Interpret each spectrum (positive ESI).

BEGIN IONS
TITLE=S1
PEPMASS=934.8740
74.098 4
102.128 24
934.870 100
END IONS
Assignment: Tentative composition C59H114NO6+. The selected precursor is its M+2 isotope peak. (p = 0.54). Retention time: 10.6 min.

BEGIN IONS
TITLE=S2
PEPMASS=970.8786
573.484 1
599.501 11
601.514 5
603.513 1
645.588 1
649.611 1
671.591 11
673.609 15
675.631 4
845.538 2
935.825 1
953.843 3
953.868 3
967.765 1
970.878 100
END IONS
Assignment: Tentative composition C62H116NO6+. This spectrum alone may not be enough to confirm it. Retention time: 11.0 min.

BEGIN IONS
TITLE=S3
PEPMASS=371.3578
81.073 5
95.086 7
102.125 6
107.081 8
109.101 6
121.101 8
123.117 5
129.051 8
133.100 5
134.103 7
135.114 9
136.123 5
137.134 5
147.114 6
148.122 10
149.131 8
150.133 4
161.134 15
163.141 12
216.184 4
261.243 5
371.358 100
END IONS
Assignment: Small ions: 123.117 C9H15+, 121.101 C9H13+, 109.101 C8H13+, 107.081 C3H11N2O2+, 95.086 C7H11+. Formula: undetermined. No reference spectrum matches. Retention time: 10.7 min.

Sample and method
Study design: Postmortem serum from infants who died of Sudden Infant Death Syndrome was compared with control infants by lipidomics. Pooled plasma, experiment pool and lipid standard runs serve as quality and reference samples.
Run type: pooled QC
Method: positive mode
Study: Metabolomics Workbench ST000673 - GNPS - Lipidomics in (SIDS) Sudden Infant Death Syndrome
